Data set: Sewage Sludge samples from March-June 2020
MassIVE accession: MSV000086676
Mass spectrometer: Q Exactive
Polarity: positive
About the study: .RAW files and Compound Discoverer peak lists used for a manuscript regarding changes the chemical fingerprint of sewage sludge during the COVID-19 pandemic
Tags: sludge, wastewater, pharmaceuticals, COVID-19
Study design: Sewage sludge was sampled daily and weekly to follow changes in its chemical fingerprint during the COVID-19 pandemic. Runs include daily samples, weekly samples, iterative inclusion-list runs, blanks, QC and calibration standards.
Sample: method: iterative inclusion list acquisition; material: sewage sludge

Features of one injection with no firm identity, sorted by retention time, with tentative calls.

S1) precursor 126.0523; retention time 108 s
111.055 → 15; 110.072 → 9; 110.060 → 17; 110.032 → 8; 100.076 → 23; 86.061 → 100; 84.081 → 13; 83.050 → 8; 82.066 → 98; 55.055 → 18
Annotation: Composition C4H9NNaO2+; not identified further. This ion alone may not settle the call.

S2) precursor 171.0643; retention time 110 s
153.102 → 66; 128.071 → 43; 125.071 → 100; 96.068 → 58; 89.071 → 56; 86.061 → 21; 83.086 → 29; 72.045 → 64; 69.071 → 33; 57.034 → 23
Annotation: Fragments with one fitting formula: 125.071 C6H9N2O+, 89.071 C3H9N2O+, 83.086 C6H11+.

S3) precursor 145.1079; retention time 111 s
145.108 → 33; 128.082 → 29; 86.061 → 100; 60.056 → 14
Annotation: [M+H]+ of C5H12N4O, probably 4-guanidinobutanamide, NC(=O)CCCN=C(N)N. Estimated probability 0.82.
Annotated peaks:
  86.061 C4H8NO+ (piece *CCCC(N)=O)
  128.082 C5H10N3O+ (loss of NH3)
  145.108 precursor
Candidates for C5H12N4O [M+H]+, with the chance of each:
  4-guanidinobutanamide, NC(=O)CCCN=C(N)N (82%)
  other (18%)

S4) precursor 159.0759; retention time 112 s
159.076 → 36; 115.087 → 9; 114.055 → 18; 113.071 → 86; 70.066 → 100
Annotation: Ion C6H11N2O3+, likely [M+H]+ of C6H10N2O3; structure open. Likely class: Carboxylic acids and derivatives. Estimated probability 0.86.
Annotated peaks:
  70.066 C4H8N+ (loss of C2H3NO3)
  113.071 C5H9N2O+ (loss of CH2O2)
  114.055 C5H8NO2+ (loss of CH3NO)
  115.087 C5H11N2O+ (loss of CO2)
  159.076 precursor
Candidates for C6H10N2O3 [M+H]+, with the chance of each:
  NC(CCCN=C=O)C(=O)O (in silico) (9%)
  2-oxo-1,3-diazepane-4-carboxylic acid, O=C1NCCCC(C(=O)O)N1 (7%)
  other (84%)

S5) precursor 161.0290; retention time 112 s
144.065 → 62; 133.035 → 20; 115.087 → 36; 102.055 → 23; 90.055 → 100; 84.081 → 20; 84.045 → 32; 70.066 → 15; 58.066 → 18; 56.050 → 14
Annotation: Neutral losses: CO to 133.035. Fragments with one fitting formula: 90.055 C3H8NO2+.

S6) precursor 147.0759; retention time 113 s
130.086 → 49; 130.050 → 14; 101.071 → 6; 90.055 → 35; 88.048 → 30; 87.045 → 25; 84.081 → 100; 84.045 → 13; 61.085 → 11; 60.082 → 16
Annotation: Ion C5H11N2O3+, likely [M+H]+ of C5H10N2O3; structure open.

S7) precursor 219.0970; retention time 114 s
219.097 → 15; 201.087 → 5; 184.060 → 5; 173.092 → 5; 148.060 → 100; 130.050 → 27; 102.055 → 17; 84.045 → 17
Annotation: [M+H]+ of C8H14N2O5; probably Alanine glutamate, CC(N)C(=O)NC(CCC(=O)O)C(=O)O or a near isomer. Likely class: Carboxylic acids and derivatives. Estimated probability 0.82.
Annotated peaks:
  84.045 C4H6NO+
  102.055 C4H8NO2+
  130.050 C5H8NO3+ (loss of C3H7NO2)
  148.060 C5H10NO4+ (loss of C3H5NO)
  173.092 C7H13N2O3+ (loss of CH2O2)
  184.060 C8H10NO4+ (loss of H2O + NH3)
  201.087 C8H13N2O4+ (loss of H2O)
  219.097 precursor
Candidates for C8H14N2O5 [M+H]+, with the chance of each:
  Alanine glutamate, CC(N)C(=O)NC(CCC(=O)O)C(=O)O (82%)
  other (18%)

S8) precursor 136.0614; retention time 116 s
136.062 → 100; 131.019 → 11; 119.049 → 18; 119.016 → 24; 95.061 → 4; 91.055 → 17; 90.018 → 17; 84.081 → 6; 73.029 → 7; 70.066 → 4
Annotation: Composition C5H6N5+; not identified further. This scan alone may not settle the call.

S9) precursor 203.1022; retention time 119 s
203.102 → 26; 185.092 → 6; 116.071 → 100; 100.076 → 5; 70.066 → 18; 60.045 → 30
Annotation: [M+H]+ of C8H14N2O4; probably Ser-Pro, NC(CO)C(=O)N1CCCC1C(=O)O or a near isomer. Likely class: Carboxylic acids and derivatives. Estimated probability 0.71.
Annotated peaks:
  60.045 C2H6NO+
  70.066 C4H8N+
  100.076 C5H10NO+
  116.071 C5H10NO2+ (loss of C3H5NO2)
  185.092 C8H13N2O3+ (loss of H2O)
  203.102 precursor
Candidates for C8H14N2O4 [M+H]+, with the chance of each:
  Ser-Pro, NC(CO)C(=O)N1CCCC1C(=O)O (71%)
  other (29%)

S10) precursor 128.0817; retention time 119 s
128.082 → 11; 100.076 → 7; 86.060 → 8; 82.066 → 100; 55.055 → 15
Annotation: Composition C5H10N3O+; not identified further.

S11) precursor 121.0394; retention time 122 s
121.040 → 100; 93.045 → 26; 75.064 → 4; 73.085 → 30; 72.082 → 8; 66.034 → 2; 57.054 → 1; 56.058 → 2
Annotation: Composition C6H5N2O+; not identified further.

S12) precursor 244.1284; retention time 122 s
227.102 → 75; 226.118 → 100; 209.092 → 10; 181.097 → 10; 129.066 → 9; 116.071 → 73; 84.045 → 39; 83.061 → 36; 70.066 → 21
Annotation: Composition C10H18N3O4+; not identified further.

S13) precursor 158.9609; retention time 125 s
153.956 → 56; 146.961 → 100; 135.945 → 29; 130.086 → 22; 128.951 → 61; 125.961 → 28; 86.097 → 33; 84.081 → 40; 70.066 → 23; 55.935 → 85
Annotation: Reads as inorganic or metal-containing ion. Estimated probability 0.80.

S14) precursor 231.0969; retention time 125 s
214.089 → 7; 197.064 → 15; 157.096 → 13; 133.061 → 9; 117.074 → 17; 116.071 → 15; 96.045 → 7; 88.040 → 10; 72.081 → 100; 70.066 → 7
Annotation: [M+H]+ of C9H14N2O5; a weak lead is Aspartyl-proline, NC(CC(=O)O)C(=O)N1CCCC1C(=O)O or something close to it. Likely class: Carboxylic acids and derivatives. This scan alone may not settle the call. Estimated probability 0.68.
Annotated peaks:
  70.066 C4H8N+
  72.081 C4H10N+
  88.040 C3H6NO2+
  96.045 C5H6NO+
  116.071 C5H10NO2+
  133.061 C4H9N2O3+ (loss of C5H6O2)
Candidates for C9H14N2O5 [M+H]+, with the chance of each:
  Aspartyl-proline, NC(CC(=O)O)C(=O)N1CCCC1C(=O)O (68%)
  other (32%)

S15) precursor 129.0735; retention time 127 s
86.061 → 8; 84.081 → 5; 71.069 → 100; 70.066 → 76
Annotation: Composition C6H10NO2+; not identified further. The selected precursor is its M+1 isotope peak.

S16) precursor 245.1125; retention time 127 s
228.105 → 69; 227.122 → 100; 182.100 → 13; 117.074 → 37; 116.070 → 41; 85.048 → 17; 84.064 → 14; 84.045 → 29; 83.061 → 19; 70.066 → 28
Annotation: Best ion formula, uncertain: C10H17N2O5+. This ion alone may not settle the call.

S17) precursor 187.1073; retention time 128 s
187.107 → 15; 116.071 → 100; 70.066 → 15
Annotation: [M+H]+ of C8H14N2O3; probably Alanyl-proline, CC(N)C(=O)N1CCCC1C(=O)O or a near isomer. Likely class: Carboxylic acids and derivatives. Estimated probability 0.74.
Annotated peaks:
  70.066 C4H8N+
  116.071 C5H10NO2+ (loss of C3H5NO)
  187.107 precursor
Candidates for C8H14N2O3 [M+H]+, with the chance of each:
  Alanyl-proline, CC(N)C(=O)N1CCCC1C(=O)O (74%)
  other (26%)

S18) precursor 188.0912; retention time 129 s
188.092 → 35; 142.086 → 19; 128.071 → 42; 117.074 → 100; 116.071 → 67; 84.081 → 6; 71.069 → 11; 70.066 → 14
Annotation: Ion C8H14NO4+, likely [M+H]+ of C8H13NO4; structure open. Likely class: Carboxylic acids and derivatives. Estimated probability 0.95.
Annotated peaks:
  70.066 C4H8N+
  84.081 C5H10N+
  116.071 C5H10NO2+ (loss of C3H4O2)
  128.071 C6H10NO2+ (loss of C2H4O2)
  142.086 C7H12NO2+ (loss of CH2O2)
  188.092 precursor
Candidates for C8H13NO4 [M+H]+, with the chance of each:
  1-(2-carboxyethyl)pyrrolidine-2-carboxylic acid, O=C(O)CCN1CCCC1C(=O)O (45%)
  6-(carboxymethyl)piperidine-2-carboxylic acid, O=C(O)CC1CCCC(C(=O)O)N1 (3%)
  other (52%)

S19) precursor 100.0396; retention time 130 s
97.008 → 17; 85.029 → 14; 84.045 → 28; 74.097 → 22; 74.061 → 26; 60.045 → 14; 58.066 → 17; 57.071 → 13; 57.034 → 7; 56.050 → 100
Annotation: Best ion formula, uncertain: C4H6NO2+.

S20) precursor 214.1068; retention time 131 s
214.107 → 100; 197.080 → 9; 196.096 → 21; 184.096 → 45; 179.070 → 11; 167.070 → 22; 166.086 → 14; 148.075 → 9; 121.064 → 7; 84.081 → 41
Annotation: Ion C10H16NO4+, likely [M+H]+ of C10H15NO4; structure open. Estimated probability 0.75.
Annotated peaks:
  84.081 C5H10N+
  121.064 C8H9O+ (loss of C2H7NO3)
  148.075 C9H10NO+ (loss of CH6O3)
  166.086 C9H12NO2+ (loss of CH4O2)
  167.070 C9H11O3+ (loss of CH5NO)
  179.070 C10H11O3+ (loss of H2O + NH3)
  184.096 C9H14NO3+ (loss of CH2O)
  196.096 C10H14NO3+ (loss of H2O)
  214.107 precursor

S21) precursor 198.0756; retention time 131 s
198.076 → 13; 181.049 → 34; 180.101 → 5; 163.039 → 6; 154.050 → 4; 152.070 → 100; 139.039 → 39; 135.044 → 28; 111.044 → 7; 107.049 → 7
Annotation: [M+H]+ of C9H11NO4; a weak lead is dopa, NC(Cc1ccc(O)c(O)c1)C(=O)O or something close to it. Likely class: Carboxylic acids and derivatives. Estimated probability 0.52.
Annotated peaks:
  107.049 C7H7O+ (loss of C2H5NO3)
  111.044 C6H7O2+ (loss of C3H5NO2)
  135.044 C8H7O2+ (loss of CH5NO2)
  139.039 C7H7O3+ (loss of C2H5NO)
  152.070 C8H10NO2+ (loss of CH2O2)
  154.050 C7H8NO3+ (loss of C2H4O)
  163.039 C9H7O3+ (loss of H2O + NH3)
  181.049 C9H9O4+ (loss of NH3)
  198.076 precursor
Candidates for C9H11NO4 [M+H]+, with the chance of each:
  dopa, NC(Cc1ccc(O)c(O)c1)C(=O)O (46%)
  other (54%)

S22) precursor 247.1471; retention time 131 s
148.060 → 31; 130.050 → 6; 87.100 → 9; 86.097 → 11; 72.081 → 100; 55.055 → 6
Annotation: Fragments with one fitting formula: 86.097 C5H12N+.

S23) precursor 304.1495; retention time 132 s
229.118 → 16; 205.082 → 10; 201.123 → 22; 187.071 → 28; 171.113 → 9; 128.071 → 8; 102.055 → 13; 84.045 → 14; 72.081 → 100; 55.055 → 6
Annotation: [M+H]+ of C12H21N3O6; a weak lead is Val-Glu-Gly, CC(C)C(N)C(=O)NC(CCC(=O)O)C(=O)NCC(=O)O or something close to it. Estimated probability 0.66.
Annotated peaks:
  55.055 C4H7+
  72.081 C4H10N+
  84.045 C4H6NO+
  102.055 C4H8NO2+
  128.071 C6H10NO2+
  171.113 C8H15N2O2+
  187.071 C7H11N2O4+
  201.123 C9H17N2O3+
  205.082 C7H13N2O5+ (loss of C5H9NO)
  229.118 C10H17N2O4+ (loss of C2H5NO2)
Candidates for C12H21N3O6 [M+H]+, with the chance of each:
  Val-Glu-Gly, CC(C)C(N)C(=O)NC(CCC(=O)O)C(=O)NCC(=O)O (66%)
  other (34%)

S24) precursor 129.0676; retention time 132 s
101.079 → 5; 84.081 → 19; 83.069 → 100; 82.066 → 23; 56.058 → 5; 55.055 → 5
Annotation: Fragments with one fitting formula: 82.066 C5H8N+.

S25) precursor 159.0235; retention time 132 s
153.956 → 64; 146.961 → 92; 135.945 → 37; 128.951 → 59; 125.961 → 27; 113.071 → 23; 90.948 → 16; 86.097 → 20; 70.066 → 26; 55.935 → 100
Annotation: Reads as inorganic or metal-containing ion. Estimated probability 0.80.

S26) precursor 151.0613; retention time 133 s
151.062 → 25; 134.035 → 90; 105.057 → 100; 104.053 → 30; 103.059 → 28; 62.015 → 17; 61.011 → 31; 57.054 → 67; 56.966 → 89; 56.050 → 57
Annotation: Composition C5H12NO2S+; not identified further. The selected precursor is its M+1 isotope peak.

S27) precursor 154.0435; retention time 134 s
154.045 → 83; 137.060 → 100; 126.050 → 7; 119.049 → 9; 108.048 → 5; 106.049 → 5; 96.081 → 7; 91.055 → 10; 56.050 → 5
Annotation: Fragments with one fitting formula: 91.055 C7H7+.

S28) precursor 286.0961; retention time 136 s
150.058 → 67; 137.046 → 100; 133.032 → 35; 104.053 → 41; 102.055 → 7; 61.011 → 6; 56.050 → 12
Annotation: Best ion formula, uncertain: C10H14N5O5+. The selected precursor is its M+2 isotope peak.

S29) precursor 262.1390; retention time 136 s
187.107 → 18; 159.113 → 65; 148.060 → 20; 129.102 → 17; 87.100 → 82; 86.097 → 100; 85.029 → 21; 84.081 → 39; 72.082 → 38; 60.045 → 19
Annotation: Ion C10H20N3O5+, likely [M+H]+ of C10H19N3O5; structure open. Likely class: Carboxylic acids and derivatives. Estimated probability 0.80.
Annotated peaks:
  60.045 C2H6NO+
  72.082 C4H10N+
  84.081 C5H10N+
  85.029 C4H5O2+
  86.097 C5H12N+
  129.102 C6H13N2O+
  148.060 C5H10NO4+
  159.113 C7H15N2O2+
  187.107 C8H15N2O3+ (loss of C2H5NO2)
Candidates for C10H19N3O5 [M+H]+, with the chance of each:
  Ser-Val-Gly, CC(C)C(NC(=O)C(N)CO)C(=O)NCC(=O)O (4%)
  Ser-Gly-Val, CC(C)C(NC(=O)CNC(=O)C(N)CO)C(=O)O (4%)
  CCCC(NC(=O)C(N)CO)C(=O)NCC(=O)O (in silico) (4%)
  other (88%)

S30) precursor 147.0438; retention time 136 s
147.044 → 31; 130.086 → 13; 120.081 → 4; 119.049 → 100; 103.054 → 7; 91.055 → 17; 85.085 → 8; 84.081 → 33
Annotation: Neutral losses: CO to 119.049. Fragments with one fitting formula: 119.049 C8H7O+, 103.054 C8H7+, 91.055 C7H7+, 84.081 C5H10N+. Commonly read as 91.055 (benzyl or tropylium), 84.081 (lysine or pipecolate immonium), though other structures fit.
